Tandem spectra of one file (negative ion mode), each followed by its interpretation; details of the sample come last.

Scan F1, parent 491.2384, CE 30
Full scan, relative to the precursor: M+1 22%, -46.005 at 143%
141.527 3
255.233 100 C16H31O2-
329.965 4
What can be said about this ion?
Tentative composition C21H41NaO9P-. Another ion of the same compound would help confirm this. (p = 0.85). Eluted at 9.1 min.

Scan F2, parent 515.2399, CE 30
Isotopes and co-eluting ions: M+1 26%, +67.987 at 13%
279.233 100 C18H31O2-
Best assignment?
Ion C23H41NaO9P-, likely [M-H+HCOONa]- of C22H41O7P; structure open. Another ion of the same compound would help confirm this. (p = 0.75). Eluted at 8.6 min.

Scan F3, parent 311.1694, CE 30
149.097 100 C10H13O-
183.012 52 C8H7O3S-
311.170 20 C17H27O3S- (precursor)
Which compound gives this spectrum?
Tentative composition C17H27O3S-. (p = 0.64) The spectrum may be mixed. Eluted at 9.3 min.

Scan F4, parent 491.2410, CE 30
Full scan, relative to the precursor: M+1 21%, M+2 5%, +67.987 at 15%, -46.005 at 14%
255.233 100 C16H31O2-
Annotation?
Tentative composition C21H41NaO9P-. Another ion of the same compound would help confirm this. (p = 0.85). Eluted at 9.2 min.

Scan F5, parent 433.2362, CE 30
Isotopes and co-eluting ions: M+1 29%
152.996 100 C3H6O5P-
265.217 29 C17H29O2-
What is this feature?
Likely the lipid LPA 18:2 (C21H39O7P, [M-H]-). (p = 0.83). Eluted at 8.3 min.

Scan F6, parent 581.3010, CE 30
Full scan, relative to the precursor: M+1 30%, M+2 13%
125.024 1 C6H5O3-
134.975 1 C3H3O4S-
148.991 1 C4H5O4S-
152.986 1 C3H5O5S-
164.987 2 C4H5O5S-
182.997 1 C4H7O6S-
206.998 1 C6H7O6S-
225.008 11 C6H9O7S-
243.018 1 C6H11O8S-
281.249 2 C18H33O2-
299.045 2 C9H15O9S-
581.301 100 C27H49O11S- (precursor)
Best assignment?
Tentatively the lipid SQMG 18:1 (C27H50O11S, [M-H]-). (p = 0.59). Eluted at 8.4 min.

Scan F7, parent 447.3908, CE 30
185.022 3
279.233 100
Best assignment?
Likely multiply charged ion. Another ion of the same compound would help confirm this. (p = 0.90) The spectrum may be mixed. Eluted at 8.5 min.

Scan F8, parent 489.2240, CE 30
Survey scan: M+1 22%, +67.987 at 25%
185.023 100 C4H10O6P-
253.217 25 C16H29O2-
What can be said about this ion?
Ion C21H39NaO9P-, likely [M-H+HCOONa]- of C20H39O7P; structure open. Another ion of the same compound would help confirm this. (p = 0.82). Eluted at 9.2 min.

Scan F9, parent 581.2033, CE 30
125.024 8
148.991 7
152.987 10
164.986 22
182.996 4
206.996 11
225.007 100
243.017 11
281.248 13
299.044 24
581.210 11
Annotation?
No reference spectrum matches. Tentative formulas, best first: C28H37O11S- 0.11. The spectrum may be mixed. Eluted at 8.4 min.

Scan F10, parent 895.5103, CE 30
279.233 19 C18H31O2-
447.253 100
Identity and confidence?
Tentative composition C44H81O14P2-. (p = 0.60). Eluted at 9.0 min.

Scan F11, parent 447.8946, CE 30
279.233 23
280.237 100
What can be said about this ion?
Likely multiply charged ion. Another ion of the same compound would help confirm this. (p = 0.90) The spectrum may be mixed. Eluted at 8.6 min.

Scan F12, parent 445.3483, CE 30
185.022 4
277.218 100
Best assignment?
Likely multiply charged ion. Another ion of the same compound would help confirm this. (p = 0.90) The spectrum may be mixed. Eluted at 8.0 min.

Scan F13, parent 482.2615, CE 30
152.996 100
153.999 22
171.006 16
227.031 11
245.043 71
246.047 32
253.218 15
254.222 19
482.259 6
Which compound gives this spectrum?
Tentative composition C22H42O9P-. What was isolated is the M+1 isotope of that ion. (p = 0.67). Eluted at 8.3 min.

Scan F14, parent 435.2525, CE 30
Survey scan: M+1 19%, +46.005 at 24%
152.996 64 C3H6O5P-
199.038 62 C5H12O6P-
267.231 100 C17H31O2-
386.149 17
What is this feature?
Likely the lipid LPA 18:1 (C21H41O7P, [M-H]-). (p = 0.83). Eluted at 9.1 min.

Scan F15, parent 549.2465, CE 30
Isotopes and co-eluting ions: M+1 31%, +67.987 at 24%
152.996 37
245.044 76
253.217 64 C16H29O2-
379.288 21
380.287 34
381.293 100
481.258 51 C22H42O9P- loss of CHNaO2
What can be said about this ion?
Ion C23H43NaO11P-, likely [M-H+HCOONa]- of C22H43O9P; structure open. Another ion of the same compound would help confirm this. (p = 0.74). Eluted at 8.4 min.

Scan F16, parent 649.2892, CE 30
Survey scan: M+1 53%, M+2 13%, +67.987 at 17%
581.301 100 C27H49O11S- loss of CHNaO2
Annotation?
Tentatively the lipid SQMG 18:1 (C27H50O11S, [M-H+HCOONa]-). Another ion of the same compound would help confirm this. (p = 0.53). Eluted at 8.3 min.

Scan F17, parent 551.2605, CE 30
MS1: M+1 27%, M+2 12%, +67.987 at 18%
152.996 10
227.029 5 C4H13NaO7P-
255.234 100 C16H31O2-
483.273 20 C22H44O9P- loss of CHNaO2
What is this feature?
Likely the lipid LPG 16:0 (C22H45O9P, [M-H+HCOONa]-). Another ion of the same compound would help confirm this. (p = 0.75). Eluted at 8.3 min.

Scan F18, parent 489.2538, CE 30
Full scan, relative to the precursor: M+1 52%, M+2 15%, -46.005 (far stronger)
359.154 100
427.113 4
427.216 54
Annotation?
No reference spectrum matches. Tentative formulas, best first: C24H41O8S- 0.39. Eluted at 8.1 min.

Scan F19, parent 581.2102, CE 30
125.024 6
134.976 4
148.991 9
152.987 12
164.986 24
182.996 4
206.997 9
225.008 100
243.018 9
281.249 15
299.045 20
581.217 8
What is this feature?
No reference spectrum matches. Tentative formulas, best first: C28H37O11S- 0.08. Low-mass fragments fit 125.024 C6H5O3-. The spectrum may be mixed. Eluted at 8.3 min.

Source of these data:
Organism: Ipomoea batatas
Acquired on: Shimadzu LCMS-9030
Run details: material: leaves; strain: Atacama; method: reversed-phase C18, negative mode, Shimadzu LCMS-9030 qTOF; extract: 80% methanol; sample source: leaves Biological Replication; chromatography: Reversed phase; Shim pack Velox C18 (100 x 2.1 mm, 2.7 um)
Study: Metabolomic profiles of sweet potato (Ipomoea batatas) cultivars: Insights into biochemical differences
Repository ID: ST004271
